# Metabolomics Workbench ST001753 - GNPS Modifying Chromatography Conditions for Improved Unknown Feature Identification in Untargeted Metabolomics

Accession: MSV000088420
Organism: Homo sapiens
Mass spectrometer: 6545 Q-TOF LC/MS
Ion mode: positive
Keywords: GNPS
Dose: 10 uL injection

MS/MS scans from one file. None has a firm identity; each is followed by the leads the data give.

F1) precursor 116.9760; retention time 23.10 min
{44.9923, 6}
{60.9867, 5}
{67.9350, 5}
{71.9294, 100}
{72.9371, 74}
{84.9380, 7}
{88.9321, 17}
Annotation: Likely inorganic or metal-containing ion.

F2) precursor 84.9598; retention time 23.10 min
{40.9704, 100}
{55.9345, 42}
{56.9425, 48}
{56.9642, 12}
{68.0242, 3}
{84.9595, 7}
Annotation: Likely inorganic or metal-containing ion.

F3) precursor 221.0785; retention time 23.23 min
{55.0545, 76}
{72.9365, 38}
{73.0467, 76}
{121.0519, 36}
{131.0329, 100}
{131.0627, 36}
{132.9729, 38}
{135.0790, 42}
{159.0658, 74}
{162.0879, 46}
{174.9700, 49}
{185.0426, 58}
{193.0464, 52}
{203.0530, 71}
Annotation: Best ion formula, uncertain: C10H14NaO4+. Some main peaks are unassigned, so the spectrum may be mixed.

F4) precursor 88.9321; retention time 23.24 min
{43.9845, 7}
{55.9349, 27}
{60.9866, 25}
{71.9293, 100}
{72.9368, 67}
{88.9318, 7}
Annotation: Likely inorganic or metal-containing ion.

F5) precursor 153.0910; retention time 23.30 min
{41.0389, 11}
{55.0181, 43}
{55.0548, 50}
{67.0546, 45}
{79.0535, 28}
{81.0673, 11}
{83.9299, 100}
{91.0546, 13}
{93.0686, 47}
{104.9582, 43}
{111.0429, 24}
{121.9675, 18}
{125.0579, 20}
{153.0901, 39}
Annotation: The ion is C9H13O2+. May be an in-source fragment.

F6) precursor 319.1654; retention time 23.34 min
{58.0652, 11} <C3H8N+>
{84.0807, 28} <C5H10N+>
{116.0699, 28} <C5H10NO2+>
{158.0606, 23} <C10H8NO+>
{175.0863, 16} <C10H11N2O+>
{185.0699, 30} <C11H9N2O+>
{200.9111, 9}
{215.1186, 79} <C13H15N2O+>
{216.1216, 9}
{223.8846, 8}
{231.0758, 65} <C12H11N2O3+>
{261.1228, 100} <C14H17N2O3+>
{262.1208, 16}
{301.1516, 23}
Annotation: Ion C17H23N2O4+, likely [M+H]+ of C17H22N2O4; structure open.

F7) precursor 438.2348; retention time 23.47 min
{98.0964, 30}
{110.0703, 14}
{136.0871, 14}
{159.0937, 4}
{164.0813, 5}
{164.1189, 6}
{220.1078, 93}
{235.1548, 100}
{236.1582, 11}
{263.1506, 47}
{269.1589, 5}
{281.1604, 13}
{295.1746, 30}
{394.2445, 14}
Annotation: Mass differences fit CO2 to 394.2445, C8H13NO5 to 235.1548. Small ions: 98.0964 C6H12N+.

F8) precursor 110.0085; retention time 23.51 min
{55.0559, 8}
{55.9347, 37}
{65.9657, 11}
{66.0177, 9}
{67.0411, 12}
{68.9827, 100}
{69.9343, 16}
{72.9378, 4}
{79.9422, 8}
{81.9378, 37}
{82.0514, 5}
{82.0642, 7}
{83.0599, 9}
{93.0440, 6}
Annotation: Likely inorganic or metal-containing ion.

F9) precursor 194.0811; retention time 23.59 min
{43.0183, 14} <C2H3O+>
{58.0660, 16} <C3H8N+>
{59.0130, 29} <C2H3O2+>
{77.0382, 17} <C6H5+>
{91.0545, 10} <C7H7+>
{92.0499, 10} <C6H6N+>
{93.0577, 100} <C6H7N+•>
{108.0806, 75} <C7H10N+>
{118.0653, 49} <C8H8N+>
{120.0440, 80} <C7H6NO+>
{134.0590, 15} <C8H8NO+>
{135.0444, 29} <C8H7O2+>
{135.0892, 10}
{162.0561, 33}
Annotation: [M+H]+ of C10H11NO3; best candidate, uncertain: methyl 4-acetamidobenzoate, COC(=O)c1ccc(NC(C)=O)cc1. Class: Benzene and substituted derivatives.
Possible structures for C10H11NO3 [M+H]+ (probability): methyl 4-acetamidobenzoate, COC(=O)c1ccc(NC(C)=O)cc1 (0.67) | other (0.33)

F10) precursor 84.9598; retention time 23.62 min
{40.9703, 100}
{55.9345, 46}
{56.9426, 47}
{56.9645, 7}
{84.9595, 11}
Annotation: Likely inorganic or metal-containing ion.

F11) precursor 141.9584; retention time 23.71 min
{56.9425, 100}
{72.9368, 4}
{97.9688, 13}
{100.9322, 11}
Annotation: Likely inorganic or metal-containing ion.

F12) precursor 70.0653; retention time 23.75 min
{42.0329, 10} <C2H4N+>
{43.0557, 4}
{54.0335, 12} <C3H4N+>
{54.0617, 1}
{68.0495, 7}
{70.0648, 100} <C4H8N+ precursor>
Annotation: Ion C4H8N+, likely [M+H]+ of C4H7N; structure open.
Possible structures for C4H7N [M+H]+ (probability): 1-Pyrroline, C1=NCCC1 (0.15) | Butyronitrile, CCCC#N (0.10) | Isobutyronitrile, CC(C)C#N (0.04) | other (0.71)

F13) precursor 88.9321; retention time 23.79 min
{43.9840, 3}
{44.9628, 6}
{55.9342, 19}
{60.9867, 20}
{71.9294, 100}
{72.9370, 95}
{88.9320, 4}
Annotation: Likely inorganic or metal-containing ion.

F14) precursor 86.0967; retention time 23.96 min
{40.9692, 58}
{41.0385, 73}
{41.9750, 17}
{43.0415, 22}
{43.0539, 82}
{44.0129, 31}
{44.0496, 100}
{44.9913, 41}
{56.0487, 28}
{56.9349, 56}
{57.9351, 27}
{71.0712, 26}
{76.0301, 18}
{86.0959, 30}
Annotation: Best ion formula, uncertain: C5H12N+. The call may need more than this one scan.

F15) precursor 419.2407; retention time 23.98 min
{70.0654, 17} <C4H8N+>
{112.0873, 2} <C5H10N3+>
{120.0805, 3} <C8H10N+>
{158.0926, 5} <C6H12N3O2+>
{175.1189, 51} <C6H15N4O2+>
{217.1332, 9} <C13H17N2O+>
{245.1270, 7} <C12H15N5O+•>
{262.1554, 5} <C14H20N3O2+>
{305.1606, 8} <C15H21N4O3+>
{322.1864, 3} <C15H24N5O3+>
{332.1700, 4} <C16H22N5O3+>
{401.2307, 5} <C20H29N6O3+>
{402.2140, 10} <C20H28N5O4+>
{419.2402, 100} <C20H31N6O4+ precursor>
Annotation: [M+H]+ of C20H30N6O4; probably prolylphenylalanylarginine, NC(N)=NCCCC(NC(=O)C(Cc1ccccc1)NC(=O)C1CCCN1)C(=O)O or a near isomer.
Possible structures for C20H30N6O4 [M+H]+ (probability): prolylphenylalanylarginine, NC(N)=NCCCC(NC(=O)C(Cc1ccccc1)NC(=O)C1CCCN1)C(=O)O (0.76) | other (0.24)
